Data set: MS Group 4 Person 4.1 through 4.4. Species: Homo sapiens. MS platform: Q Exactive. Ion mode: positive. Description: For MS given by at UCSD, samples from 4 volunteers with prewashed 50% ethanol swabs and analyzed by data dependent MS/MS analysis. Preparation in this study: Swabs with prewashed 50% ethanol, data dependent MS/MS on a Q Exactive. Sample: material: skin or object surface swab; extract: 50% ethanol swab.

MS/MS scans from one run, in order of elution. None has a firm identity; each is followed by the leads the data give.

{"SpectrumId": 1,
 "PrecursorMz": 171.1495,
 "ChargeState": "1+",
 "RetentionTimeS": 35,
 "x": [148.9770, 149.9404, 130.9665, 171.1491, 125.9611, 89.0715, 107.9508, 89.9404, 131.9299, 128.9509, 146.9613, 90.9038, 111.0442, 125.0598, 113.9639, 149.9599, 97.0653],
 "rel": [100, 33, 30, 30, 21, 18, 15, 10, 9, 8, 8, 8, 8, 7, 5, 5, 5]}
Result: Ion formula probably C9H19N2O+. A better scan would help confirm this. Much of the strong signal is not assigned to this ion.

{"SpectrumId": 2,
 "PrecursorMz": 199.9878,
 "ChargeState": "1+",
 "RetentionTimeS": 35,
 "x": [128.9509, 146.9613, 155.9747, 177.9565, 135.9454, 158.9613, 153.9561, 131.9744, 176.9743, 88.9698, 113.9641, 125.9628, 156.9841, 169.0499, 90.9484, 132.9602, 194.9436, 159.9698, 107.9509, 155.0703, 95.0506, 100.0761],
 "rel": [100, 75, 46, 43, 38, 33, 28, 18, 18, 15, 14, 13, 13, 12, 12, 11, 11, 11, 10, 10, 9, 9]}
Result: Likely inorganic or metal-containing ion.

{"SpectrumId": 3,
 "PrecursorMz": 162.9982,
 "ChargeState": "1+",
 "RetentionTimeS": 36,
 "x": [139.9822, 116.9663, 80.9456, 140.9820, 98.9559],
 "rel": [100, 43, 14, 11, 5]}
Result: Likely inorganic or metal-containing ion.

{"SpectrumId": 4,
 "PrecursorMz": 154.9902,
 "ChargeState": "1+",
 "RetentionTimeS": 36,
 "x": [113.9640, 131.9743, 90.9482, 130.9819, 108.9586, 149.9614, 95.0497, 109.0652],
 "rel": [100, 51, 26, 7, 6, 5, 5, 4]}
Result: Likely inorganic or metal-containing ion.

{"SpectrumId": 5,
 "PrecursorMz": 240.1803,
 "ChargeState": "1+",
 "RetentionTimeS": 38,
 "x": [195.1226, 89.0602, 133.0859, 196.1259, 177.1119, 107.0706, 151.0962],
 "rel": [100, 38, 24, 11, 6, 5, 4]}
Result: Likely 3,6,9,12-Tetraoxatetradecan-1-ol, CCOCCOCCOCCOCCO (C10H22O5, [M+NH4]+). Class: Organooxygen compounds.
Ranked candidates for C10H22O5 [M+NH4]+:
- 3,6,9,12-Tetraoxatetradecan-1-ol, CCOCCOCCOCCOCCO 73%
- not listed 27%
Assigned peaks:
- 195.1226: C8H19O5+ (C2H7N lost)
- 177.1119: C8H17O4+ (C2H9NO lost)
- 151.0962: C6H15O4+ (C4H11NO lost)
- 107.0706: C4H11O3+ (C6H15NO2 lost)
- 89.0602: C4H9O2+ (C6H17NO3 lost)

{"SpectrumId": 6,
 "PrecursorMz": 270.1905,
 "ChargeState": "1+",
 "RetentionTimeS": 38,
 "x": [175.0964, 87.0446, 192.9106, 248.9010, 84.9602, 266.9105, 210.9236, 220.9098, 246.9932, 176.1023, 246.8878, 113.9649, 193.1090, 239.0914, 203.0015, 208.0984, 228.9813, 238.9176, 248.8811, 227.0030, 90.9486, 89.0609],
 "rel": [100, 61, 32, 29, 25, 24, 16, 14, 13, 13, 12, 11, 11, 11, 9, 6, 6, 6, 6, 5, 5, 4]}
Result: Ion formula probably C11H28NO6+. A better scan would help confirm this. Much of the strong signal is not assigned to this ion.

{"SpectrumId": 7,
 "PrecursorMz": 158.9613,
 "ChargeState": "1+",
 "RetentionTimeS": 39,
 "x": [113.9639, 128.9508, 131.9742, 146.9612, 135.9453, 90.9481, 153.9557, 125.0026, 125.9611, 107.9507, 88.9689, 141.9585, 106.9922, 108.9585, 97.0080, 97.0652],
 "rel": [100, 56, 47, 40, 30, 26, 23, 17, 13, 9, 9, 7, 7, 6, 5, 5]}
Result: Likely inorganic or metal-containing ion.

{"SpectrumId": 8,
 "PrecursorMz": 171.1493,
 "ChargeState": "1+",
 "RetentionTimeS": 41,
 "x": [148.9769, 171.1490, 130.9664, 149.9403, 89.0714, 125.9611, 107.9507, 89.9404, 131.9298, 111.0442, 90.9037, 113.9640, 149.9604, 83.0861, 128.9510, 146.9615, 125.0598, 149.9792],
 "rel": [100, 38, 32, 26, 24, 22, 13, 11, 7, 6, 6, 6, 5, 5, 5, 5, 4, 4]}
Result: Ion formula probably C9H19N2O+. A better scan would help confirm this. Much of the strong signal is not assigned to this ion.

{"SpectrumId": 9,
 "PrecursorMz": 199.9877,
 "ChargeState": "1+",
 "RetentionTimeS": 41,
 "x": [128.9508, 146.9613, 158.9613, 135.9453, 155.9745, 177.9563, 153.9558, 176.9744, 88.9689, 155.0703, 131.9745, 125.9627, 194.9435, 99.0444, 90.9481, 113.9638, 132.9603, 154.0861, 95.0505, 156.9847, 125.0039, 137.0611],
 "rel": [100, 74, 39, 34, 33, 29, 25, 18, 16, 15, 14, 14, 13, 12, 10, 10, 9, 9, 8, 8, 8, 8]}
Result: Likely inorganic or metal-containing ion.

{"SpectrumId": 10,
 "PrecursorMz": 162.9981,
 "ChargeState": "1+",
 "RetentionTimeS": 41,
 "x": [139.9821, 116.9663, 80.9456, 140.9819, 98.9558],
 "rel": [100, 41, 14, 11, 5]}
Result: Likely inorganic or metal-containing ion.

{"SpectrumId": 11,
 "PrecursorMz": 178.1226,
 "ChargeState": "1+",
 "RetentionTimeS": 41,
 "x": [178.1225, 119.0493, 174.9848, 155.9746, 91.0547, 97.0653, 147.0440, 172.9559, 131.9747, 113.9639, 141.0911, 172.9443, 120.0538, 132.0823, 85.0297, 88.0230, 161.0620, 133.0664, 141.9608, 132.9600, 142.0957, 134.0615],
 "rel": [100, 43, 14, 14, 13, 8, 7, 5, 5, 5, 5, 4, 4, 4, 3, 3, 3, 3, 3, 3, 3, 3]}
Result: Ion formula probably C11H16NO+.
Assigned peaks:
- 178.1225: precursor
- 119.0493: C8H7O+ (C3H9N lost)
- 97.0653: C6H9O+ (C5H7N lost)
- 91.0547: C7H7+ (C4H9NO lost)

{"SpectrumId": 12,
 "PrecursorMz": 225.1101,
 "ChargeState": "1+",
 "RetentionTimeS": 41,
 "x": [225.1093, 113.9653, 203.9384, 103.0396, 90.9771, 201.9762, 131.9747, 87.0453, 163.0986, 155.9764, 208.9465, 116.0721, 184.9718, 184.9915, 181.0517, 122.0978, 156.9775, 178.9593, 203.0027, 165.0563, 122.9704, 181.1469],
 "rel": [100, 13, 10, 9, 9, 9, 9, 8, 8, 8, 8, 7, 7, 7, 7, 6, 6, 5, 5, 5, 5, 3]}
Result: Ion formula probably C10H18NaO4+. A better scan would help confirm this.

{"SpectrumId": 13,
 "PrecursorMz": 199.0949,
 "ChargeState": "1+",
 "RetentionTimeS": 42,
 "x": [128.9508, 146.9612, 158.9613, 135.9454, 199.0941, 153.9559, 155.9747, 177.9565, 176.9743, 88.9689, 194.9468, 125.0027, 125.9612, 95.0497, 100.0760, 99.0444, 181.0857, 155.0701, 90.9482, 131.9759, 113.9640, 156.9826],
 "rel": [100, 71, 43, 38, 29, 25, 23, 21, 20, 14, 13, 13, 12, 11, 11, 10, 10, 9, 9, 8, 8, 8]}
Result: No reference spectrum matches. No formula scored well.

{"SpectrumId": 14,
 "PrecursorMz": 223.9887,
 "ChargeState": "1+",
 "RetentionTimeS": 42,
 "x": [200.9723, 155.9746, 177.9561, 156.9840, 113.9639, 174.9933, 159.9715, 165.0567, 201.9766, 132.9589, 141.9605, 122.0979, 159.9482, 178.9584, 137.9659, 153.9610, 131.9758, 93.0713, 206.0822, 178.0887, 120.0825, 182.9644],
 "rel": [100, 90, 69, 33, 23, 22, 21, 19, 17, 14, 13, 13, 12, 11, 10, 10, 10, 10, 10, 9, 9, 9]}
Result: Likely inorganic or metal-containing ion.

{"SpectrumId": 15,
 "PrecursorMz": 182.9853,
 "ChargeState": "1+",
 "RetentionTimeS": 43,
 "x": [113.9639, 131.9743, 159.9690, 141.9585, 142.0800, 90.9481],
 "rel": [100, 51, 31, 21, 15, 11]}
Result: Likely inorganic or metal-containing ion.

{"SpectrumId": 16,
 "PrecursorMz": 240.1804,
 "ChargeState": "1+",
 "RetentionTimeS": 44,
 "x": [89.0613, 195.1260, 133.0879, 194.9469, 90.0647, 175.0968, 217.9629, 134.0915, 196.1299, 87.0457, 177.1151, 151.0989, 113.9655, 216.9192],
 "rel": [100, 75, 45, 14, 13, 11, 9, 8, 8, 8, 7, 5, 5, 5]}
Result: Ion formula probably C10H26NO5+. A better scan would help confirm this. Much of the strong signal is not assigned to this ion.

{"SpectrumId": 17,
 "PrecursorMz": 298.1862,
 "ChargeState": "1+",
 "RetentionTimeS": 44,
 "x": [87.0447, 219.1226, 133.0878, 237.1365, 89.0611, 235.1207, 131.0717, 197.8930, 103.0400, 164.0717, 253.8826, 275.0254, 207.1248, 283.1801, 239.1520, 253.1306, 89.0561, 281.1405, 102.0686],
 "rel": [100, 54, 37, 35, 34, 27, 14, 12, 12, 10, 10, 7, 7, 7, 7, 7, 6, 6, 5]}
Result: The ion is C12H28NO7+. A better scan would help confirm this.

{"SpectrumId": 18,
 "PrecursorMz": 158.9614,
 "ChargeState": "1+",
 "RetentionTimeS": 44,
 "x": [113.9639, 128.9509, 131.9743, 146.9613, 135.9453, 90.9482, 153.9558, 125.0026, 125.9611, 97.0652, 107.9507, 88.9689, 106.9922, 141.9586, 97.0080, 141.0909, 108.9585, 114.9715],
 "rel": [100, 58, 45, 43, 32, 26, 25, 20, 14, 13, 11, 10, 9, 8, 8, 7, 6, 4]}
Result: Likely inorganic or metal-containing ion.

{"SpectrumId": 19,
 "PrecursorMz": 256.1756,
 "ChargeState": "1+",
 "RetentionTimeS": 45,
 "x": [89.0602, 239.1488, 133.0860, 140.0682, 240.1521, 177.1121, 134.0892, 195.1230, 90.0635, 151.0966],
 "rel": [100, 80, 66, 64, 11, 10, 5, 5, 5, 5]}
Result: Likely pentaethylene glycol, OCCOCCOCCOCCOCCO (C10H22O6, [M+NH4]+). Class: Organooxygen compounds.
Ranked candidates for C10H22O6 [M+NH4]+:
- pentaethylene glycol, OCCOCCOCCOCCOCCO 89%
- not listed 11%
Assigned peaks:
- 239.1488: C10H23O6+ (NH3 lost)
- 195.1230: C8H19O5+ (C2H7NO lost)
- 177.1121: C8H17O4+ (C2H9NO2 lost)
- 151.0966: C6H15O4+ (C4H11NO2 lost)
- 89.0602: C4H9O2+ (C6H17NO4 lost)

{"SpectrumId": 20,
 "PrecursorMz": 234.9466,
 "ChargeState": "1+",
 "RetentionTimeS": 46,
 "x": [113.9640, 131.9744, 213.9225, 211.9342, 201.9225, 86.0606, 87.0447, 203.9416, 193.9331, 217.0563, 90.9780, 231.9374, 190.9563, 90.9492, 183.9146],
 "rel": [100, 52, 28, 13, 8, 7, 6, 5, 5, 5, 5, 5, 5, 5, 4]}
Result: Likely inorganic or metal-containing ion.

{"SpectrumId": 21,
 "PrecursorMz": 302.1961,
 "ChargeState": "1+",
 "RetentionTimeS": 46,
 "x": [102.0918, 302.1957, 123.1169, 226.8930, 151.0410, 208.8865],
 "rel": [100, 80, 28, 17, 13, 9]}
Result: [M+H]+ of C15H27NO5; best candidate, uncertain: CC1(C)CC(OC(=O)CCC(=O)O)CC(C)(C)N1CCO.
Ranked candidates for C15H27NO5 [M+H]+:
- CC1(C)CC(OC(=O)CCC(=O)O)CC(C)(C)N1CCO 62%
- CC1(C)CC(O)CC(C)(C)N1CCOC(=O)CCC(=O)O 5%
- CCON1C(C)(C)CC(OC(=O)CCC(=O)O)CC1(C)C 4%
- CC(O)N1C(C)(C)CC(OC(=O)CCC(=O)O)CC1(C)C 3%
- not listed 26%
Assigned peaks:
- 302.1957: precursor
- 123.1169: C9H15+ (C6H13NO5 lost)
- 102.0918: C5H12NO+

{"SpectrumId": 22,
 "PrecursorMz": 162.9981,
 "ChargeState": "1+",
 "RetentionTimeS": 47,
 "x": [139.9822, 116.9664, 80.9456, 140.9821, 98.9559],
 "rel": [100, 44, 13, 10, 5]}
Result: Likely inorganic or metal-containing ion.
